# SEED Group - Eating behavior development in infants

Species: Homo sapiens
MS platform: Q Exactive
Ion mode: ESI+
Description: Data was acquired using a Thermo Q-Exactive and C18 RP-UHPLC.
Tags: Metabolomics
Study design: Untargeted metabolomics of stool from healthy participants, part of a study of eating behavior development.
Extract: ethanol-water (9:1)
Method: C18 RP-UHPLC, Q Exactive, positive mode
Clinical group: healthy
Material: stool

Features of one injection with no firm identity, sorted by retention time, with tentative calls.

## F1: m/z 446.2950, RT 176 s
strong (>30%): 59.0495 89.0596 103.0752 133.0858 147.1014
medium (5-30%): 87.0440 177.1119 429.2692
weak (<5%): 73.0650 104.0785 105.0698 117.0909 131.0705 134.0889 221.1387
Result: [M+NH4]+ of C19H40O10, probably nonaethylene glycol monomethyl ether, COCCOCCOCCOCCOCCOCCOCCOCCOCCO. Class: Organooxygen compounds.
Ranked candidates for C19H40O10 [M+NH4]+: 74% nonaethylene glycol monomethyl ether, COCCOCCOCCOCCOCCOCCOCCOCCOCCO | 26% none of these
Annotated peaks: m/z 429.2692 C19H41O10+ (NH3 lost) | m/z 177.1119 C8H17O4+ | m/z 147.1014 C7H15O3+ from *CCOCCOCCOC | m/z 103.0752 C5H11O2+ from *CCOCCOC | m/z 89.0596 C4H9O2+ | m/z 87.0440 C4H7O2+ | m/z 59.0495 C3H7O+

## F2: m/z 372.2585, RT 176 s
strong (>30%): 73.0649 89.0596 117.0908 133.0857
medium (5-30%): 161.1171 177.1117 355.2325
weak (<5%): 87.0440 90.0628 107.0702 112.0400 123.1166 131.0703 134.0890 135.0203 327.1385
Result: [M+NH4]+ of C16H34O8, probably CCOCCOCCOCCOCCOCCOCCOCCO. Class: Organooxygen compounds.
Ranked candidates for C16H34O8 [M+NH4]+: 73% CCOCCOCCOCCOCCOCCOCCOCCO | 27% none of these
Annotated peaks: m/z 355.2325 C16H35O8+ (NH3 lost) | m/z 177.1117 C8H17O4+ (C8H21NO4 lost) | m/z 161.1171 C8H17O3+ from *CCOCCOCCOCC | m/z 117.0908 C6H13O2+ from *CCOCCOCC | m/z 89.0596 C4H9O2+ | m/z 87.0440 C4H7O2+ | m/z 73.0649 C4H9O+ from *CCOCC

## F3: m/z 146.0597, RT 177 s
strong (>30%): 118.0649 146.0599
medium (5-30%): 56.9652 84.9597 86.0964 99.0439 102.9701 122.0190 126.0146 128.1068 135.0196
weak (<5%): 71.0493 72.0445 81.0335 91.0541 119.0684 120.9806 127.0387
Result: Composition C9H8NO+; not identified further. A better scan would help confirm this.
Annotated peaks: m/z 146.0599 C9H8NO+ precursor | m/z 118.0649 C8H8N+ (CO lost) | m/z 91.0541 C7H7+ (C2HNO lost)

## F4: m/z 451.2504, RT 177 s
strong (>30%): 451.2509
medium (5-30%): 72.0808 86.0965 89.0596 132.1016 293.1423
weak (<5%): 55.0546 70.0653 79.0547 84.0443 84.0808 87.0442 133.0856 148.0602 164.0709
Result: Small ions: 89.0596 C4H9O2+, 87.0442 C4H7O2+, 86.0965 C5H12N+, 84.0808 C5H10N+, 84.0443 C4H6NO+, 79.0547 C6H7+, 72.0808 C4H10N+, 70.0653 C4H8N+, 55.0546 C4H7+. Often a marker: 89.0596 (polyethylene glycol unit), 86.0965 (leucine or isoleucine immonium), 84.0808 (lysine or pipecolate immonium); isomers are possible.

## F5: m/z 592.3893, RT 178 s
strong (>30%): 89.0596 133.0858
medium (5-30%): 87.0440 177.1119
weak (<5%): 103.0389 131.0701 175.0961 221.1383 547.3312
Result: Ion C26H58NO13+, likely [M+NH4]+ of C26H54O13; structure open. Class: Organooxygen compounds.
Ranked candidates for C26H54O13 [M+NH4]+: 43% CCOCCOCCOCCOCCOCCOCCOCCOCCOCCOCCOCCOCCO | 5% OCCOCCOCCOCCOCCOCCCCOCCOCCOCCOCCOCCOCCO | 52% none of these
Annotated peaks: m/z 177.1119 C8H17O4+ | m/z 131.0701 C6H11O3+ | m/z 103.0389 C4H7O3+ | m/z 89.0596 C4H9O2+ | m/z 87.0440 C4H7O2+

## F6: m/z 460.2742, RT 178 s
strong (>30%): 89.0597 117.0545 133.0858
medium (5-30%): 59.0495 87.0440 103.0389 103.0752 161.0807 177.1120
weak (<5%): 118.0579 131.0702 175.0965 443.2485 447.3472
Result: [M+NH4]+ of C19H38O11, probably COC(=O)COCCOCCOCCOCCOCCOCCOCCOCCO. Class: Carboxylic acids and derivatives.
Ranked candidates for C19H38O11 [M+NH4]+: 73% COC(=O)COCCOCCOCCOCCOCCOCCOCCOCCO | 5% O=C(O)CCOCCOCCOCCOCCOCCOCCOCCOCCO | 22% none of these
Annotated peaks: m/z 177.1120 C8H17O4+ from *CCOCCOCCOCCO | m/z 161.0807 C7H13O4+ | m/z 131.0702 C6H11O3+ | m/z 117.0545 C5H9O3+ | m/z 103.0752 C5H11O2+ | m/z 103.0389 C4H7O3+ | m/z 89.0597 C4H9O2+ from *CCOCCO | m/z 87.0440 C4H7O2+ | m/z 59.0495 C3H7O+

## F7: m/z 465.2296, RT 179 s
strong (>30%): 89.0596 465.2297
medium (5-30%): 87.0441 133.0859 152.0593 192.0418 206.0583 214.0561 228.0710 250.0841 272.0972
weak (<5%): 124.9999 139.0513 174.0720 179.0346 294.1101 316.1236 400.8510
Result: Ion C19H38NaO11+, likely [M+Na]+ of C19H38O11; structure open. Class: Carboxylic acids and derivatives. This ion alone may not settle the call.
Annotated peaks: m/z 465.2297 C19H38NaO11+ precursor | m/z 250.0841 C13H14O5+• | m/z 206.0583 C11H10O4+• | m/z 192.0418 C10H8O4+• | m/z 179.0346 C9H7O4+ | m/z 89.0596 C4H9O2+ | m/z 87.0441 C4H7O2+

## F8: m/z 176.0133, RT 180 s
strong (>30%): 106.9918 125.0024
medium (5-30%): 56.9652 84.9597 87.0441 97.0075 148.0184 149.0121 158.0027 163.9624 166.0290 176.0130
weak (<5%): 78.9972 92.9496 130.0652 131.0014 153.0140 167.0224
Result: Probably not a sample metabolite as such: calcium adduct ion, CaC6H6N3O+.

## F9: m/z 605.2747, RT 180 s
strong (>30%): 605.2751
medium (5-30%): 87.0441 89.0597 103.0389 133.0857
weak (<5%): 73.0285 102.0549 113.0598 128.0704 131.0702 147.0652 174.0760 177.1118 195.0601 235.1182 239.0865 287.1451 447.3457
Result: Candidate ion formulas, none certain: C23H45N2O16+ (score 0.20, explains 96%). Small ions: 103.0389 C4H7O3+, 102.0549 C4H8NO2+, 89.0597 C4H9O2+, 87.0441 C4H7O2+. Often a marker: 89.0597 (polyethylene glycol unit); isomers are possible.

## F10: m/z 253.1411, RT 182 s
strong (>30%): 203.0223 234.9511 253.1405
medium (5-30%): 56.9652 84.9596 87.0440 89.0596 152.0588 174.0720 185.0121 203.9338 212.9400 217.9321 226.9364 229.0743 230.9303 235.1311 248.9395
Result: Losses from the precursor: H2O to 235.1311. Small ions: 89.0596 C4H9O2+, 87.0440 C4H7O2+. Often a marker: 89.0596 (polyethylene glycol unit); isomers are possible.

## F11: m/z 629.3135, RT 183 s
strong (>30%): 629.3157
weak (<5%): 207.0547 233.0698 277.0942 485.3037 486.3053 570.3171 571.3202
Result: Ion formula probably C26H52NaO15+. What was isolated is the M+2 isotope of that ion.

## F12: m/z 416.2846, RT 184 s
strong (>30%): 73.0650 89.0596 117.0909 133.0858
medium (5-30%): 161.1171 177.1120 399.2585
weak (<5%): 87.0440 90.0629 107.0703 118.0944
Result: [M+NH4]+ of C18H38O9, probably 3,6,9,12,15,18,21,24-octaoxahexacosan-1-ol, CCOCCOCCOCCOCCOCCOCCOCCOCCO. Class: Organooxygen compounds.
Ranked candidates for C18H38O9 [M+NH4]+: 74% 3,6,9,12,15,18,21,24-octaoxahexacosan-1-ol, CCOCCOCCOCCOCCOCCOCCOCCOCCO | 26% none of these
Annotated peaks: m/z 399.2585 C18H39O9+ (NH3 lost) | m/z 177.1120 C8H17O4+ | m/z 161.1171 C8H17O3+ from *CCOCCOCCOCC | m/z 117.0909 C6H13O2+ from *CCOCCOCC | m/z 89.0596 C4H9O2+ | m/z 87.0440 C4H7O2+ | m/z 73.0650 C4H9O+ from *CCOCC

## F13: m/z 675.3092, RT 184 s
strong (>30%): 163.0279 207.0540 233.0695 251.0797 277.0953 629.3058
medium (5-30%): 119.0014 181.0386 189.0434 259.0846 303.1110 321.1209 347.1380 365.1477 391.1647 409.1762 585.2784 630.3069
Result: Candidate ion formulas, none certain: C34H47N2O12+ (score 0.31, explains 95%). Losses from the precursor: CH2O2 to 629.3058.

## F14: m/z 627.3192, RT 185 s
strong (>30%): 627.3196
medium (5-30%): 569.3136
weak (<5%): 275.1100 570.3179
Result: Ion formula probably C26H52NaO15+. A better scan would help confirm this.

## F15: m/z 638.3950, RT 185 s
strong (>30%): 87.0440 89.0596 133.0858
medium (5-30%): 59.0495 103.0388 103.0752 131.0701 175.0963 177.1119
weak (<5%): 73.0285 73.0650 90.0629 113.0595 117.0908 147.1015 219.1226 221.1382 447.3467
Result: Ion C27H60NO15+, likely [M+NH4]+ of C27H56O15; structure open.
Annotated peaks: m/z 177.1119 C8H17O4+ | m/z 175.0963 C8H15O4+ | m/z 131.0701 C6H11O3+ | m/z 113.0595 C6H9O2+ | m/z 103.0752 C5H11O2+ | m/z 103.0388 C4H7O3+ | m/z 89.0596 C4H9O2+ | m/z 87.0440 C4H7O2+ | m/z 59.0495 C3H7O+
